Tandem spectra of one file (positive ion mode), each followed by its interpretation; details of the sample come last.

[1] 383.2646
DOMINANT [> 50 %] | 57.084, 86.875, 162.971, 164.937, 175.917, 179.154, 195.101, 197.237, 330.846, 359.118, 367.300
The ion is C18H39O8+. A better scan would help confirm this. Elutes at 4.7 min.

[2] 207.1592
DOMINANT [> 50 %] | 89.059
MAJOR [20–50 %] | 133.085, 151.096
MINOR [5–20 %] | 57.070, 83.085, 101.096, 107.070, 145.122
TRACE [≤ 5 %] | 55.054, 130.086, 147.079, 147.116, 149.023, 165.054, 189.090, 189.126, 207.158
Tentatively Triethylene glycol monobutyl ether, CCCCOCCOCCOCCO (C10H22O4, [M+H]+). Class: Organooxygen compounds. Estimated probability 0.64. Elutes at 4.8 min.
Fragment ions: 57.070 C4H9+ | 83.085 C6H11+ | 89.059 C4H9O2+ | 101.096 C6H13O+ | 107.070 C4H11O3+ | 133.085 C6H13O3+ | 145.122 C8H17O2+ | 151.096 C6H15O4+ | 207.158 precursor
Chance of each structure for C10H22O4 [M+H]+: Triethylene glycol monobutyl ether, CCCCOCCOCCOCCO (0.64) | something else (0.36)

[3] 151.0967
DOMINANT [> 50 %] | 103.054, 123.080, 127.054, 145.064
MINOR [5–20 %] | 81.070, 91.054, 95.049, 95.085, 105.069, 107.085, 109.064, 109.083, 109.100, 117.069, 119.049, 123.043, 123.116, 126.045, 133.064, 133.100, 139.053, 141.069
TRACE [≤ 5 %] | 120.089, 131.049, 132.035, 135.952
The ion is C6H15O4+. A better scan would help confirm this. Elutes at 4.8 min.

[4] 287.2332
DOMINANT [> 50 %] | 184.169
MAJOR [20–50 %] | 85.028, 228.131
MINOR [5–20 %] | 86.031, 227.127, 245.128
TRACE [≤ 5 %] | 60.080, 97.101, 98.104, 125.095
Ion C15H31N2O3+, likely [M+H]+ of C15H30N2O3; structure open. A better scan would help confirm this. Estimated probability 0.75. Elutes at 4.8 min.
Fragment ions: 85.028 C4H5O2+ | 184.169 C11H22NO+

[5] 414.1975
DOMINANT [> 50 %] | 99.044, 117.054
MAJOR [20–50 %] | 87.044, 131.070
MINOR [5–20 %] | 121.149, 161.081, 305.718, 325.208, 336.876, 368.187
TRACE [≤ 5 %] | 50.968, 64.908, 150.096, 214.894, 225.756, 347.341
Ion C16H32NO11+, likely [M+NH4]+ of C16H28O11; structure open. Estimated probability 0.83. Elutes at 4.9 min.
Fragment ions: 87.044 C4H7O2+ | 99.044 C5H7O2+ | 117.054 C5H9O3+ | 131.070 C6H11O3+ | 161.081 C7H13O4+

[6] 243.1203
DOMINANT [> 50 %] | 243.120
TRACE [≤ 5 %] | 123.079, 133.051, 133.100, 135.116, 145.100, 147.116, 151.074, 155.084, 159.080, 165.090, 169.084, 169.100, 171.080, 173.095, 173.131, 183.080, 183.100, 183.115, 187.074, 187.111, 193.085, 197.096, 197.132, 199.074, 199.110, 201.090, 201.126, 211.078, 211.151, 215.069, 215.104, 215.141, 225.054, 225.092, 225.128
By mass alone: 173.131 C13H17+, 169.100 C13H13+, 165.090 C10H13O2+, 155.084 C12H11+, 135.116 C10H15+, 133.100 C10H13+. No confident formula. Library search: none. Elutes at 5.0 min.

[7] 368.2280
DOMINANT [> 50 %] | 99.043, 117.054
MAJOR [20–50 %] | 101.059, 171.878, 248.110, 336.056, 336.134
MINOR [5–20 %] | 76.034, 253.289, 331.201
By mass alone: 117.054 C5H9O3+, 101.059 C5H9O2+, 99.043 C5H7O2+. No confident formula. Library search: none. Elutes at 5.0 min.

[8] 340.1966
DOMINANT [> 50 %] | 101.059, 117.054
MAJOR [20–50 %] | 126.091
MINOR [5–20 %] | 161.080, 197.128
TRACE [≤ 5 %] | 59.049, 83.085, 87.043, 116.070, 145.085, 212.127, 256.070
Best ion formula, uncertain: C14H30NO8+. This ion alone may not settle the call. Estimated probability 0.76. Elutes at 5.0 min.
Fragment ions: 59.049 C3H7O+ | 101.059 C5H9O2+ | 117.054 C5H9O3+ | 161.080 C7H13O4+

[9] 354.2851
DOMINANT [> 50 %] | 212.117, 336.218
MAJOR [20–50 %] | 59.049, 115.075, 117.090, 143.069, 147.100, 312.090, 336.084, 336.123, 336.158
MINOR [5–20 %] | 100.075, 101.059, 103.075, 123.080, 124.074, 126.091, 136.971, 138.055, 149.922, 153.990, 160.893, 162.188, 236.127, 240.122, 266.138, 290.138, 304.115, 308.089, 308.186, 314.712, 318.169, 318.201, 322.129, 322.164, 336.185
The ion is C17H40NO6+. A better scan would help confirm this. Elutes at 5.0 min.

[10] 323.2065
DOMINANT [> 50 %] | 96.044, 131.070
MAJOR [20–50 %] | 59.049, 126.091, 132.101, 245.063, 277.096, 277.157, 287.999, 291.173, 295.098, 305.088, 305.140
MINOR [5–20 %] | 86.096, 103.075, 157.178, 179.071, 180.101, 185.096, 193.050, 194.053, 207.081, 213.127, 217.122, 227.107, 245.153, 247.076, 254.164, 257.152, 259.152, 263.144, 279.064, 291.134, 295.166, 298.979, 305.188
By mass alone: 132.101 C6H14NO2+, 131.070 C6H11O3+, 103.075 C5H11O2+, 96.044 C5H6NO+, 86.096 C5H12N+, 59.049 C3H7O+. No confident formula. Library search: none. Elutes at 5.0 min.

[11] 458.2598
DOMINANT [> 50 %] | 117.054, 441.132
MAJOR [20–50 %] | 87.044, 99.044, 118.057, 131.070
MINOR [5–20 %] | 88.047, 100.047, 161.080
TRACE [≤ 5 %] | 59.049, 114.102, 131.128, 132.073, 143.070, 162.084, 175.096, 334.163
Ion C19H40NO11+, likely [M+NH4]+ of C19H36O11; structure open. Class: Carboxylic acids and derivatives. Estimated probability 0.91. Elutes at 5.1 min.
Fragment ions: 87.044 C4H7O2+ | 99.044 C5H7O2+ | 117.054 C5H9O3+ | 131.070 C6H11O3+ | 161.080 C7H13O4+
Chance of each structure for C19H36O11 [M+NH4]+: COC(=O)CCOCCOCCOCCOCCOCCOCCOCCC(=O)O (0.22) | COC(=O)CCOCCOCCOCCOCCOCCOCCOCC(=O)OC (0.14) | something else (0.64)

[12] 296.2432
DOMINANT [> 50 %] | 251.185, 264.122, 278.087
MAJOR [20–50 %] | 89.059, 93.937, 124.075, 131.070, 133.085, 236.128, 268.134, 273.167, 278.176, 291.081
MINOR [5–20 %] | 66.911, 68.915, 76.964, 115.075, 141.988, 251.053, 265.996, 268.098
The ion is C14H34NO5+. A better scan would help confirm this. Elutes at 5.1 min.

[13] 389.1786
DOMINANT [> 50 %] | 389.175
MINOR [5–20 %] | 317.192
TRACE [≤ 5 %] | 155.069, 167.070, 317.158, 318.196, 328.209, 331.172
Ion C16H30NaO9+, likely [M+Na]+ of C16H30O9; structure open. This ion alone may not settle the call. Estimated probability 0.87. Elutes at 5.2 min.
Fragment ions: 155.069 C8H11O3+ | 167.070 C9H11O3+ | 317.158 C15H25O7+ | 317.192 C14H30NaO6+ | 331.172 C14H28NaO7+ | 389.175 precursor

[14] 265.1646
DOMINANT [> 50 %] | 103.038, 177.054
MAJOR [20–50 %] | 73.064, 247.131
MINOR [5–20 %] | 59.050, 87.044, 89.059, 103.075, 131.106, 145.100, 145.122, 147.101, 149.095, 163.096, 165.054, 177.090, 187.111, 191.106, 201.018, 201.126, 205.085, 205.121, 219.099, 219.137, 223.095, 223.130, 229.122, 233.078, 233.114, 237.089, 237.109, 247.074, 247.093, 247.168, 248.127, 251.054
The ion is C12H25O6+. A better scan would help confirm this. Elutes at 5.2 min.

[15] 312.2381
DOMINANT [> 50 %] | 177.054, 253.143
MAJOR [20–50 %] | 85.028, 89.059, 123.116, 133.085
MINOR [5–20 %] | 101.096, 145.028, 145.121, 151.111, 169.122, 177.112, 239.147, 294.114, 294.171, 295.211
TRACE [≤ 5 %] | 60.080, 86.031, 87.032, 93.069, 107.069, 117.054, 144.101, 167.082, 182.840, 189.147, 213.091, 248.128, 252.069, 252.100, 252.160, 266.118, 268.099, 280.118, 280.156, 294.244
Ion C14H34NO6+, likely [M+NH4]+ of C14H30O6; structure open. Estimated probability 0.94. Elutes at 5.3 min.
Fragment ions: 85.028 C4H5O2+ | 89.059 C4H9O2+ | 101.096 C6H13O+ | 117.054 C5H9O3+ | 123.116 C9H15+ | 133.085 C6H13O3+ | 145.121 C8H17O2+ | 151.111 C10H15O+ | 169.122 C10H17O2+ | 239.147 C10H23O6+ | 295.211 C14H31O6+
Chance of each structure for C14H30O6 [M+NH4]+: 2-[2-[2-[2-(2-butoxyethoxy)ethoxy]ethoxy]ethoxy]ethanol, CCCCOCCOCCOCCOCCOCCO (0.38) | CC(C)COCCOCCOCCOCCOCCO (0.04) | something else (0.58)

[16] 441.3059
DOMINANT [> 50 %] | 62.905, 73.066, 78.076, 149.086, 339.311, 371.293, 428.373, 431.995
The ion is C21H45O9+. A better scan would help confirm this. Elutes at 5.4 min.

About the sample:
Source given for the study: environmental samples
MS platform: LTQ Orbitrap Elite
Latitude and longitude as deposited: 32.55 N, 117.08 W
Method: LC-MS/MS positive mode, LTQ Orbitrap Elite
Extract: PPL solid-phase extraction
Setting: river water (Tijuana River)
Material: seawater or river water
Site: Tijuana River
Data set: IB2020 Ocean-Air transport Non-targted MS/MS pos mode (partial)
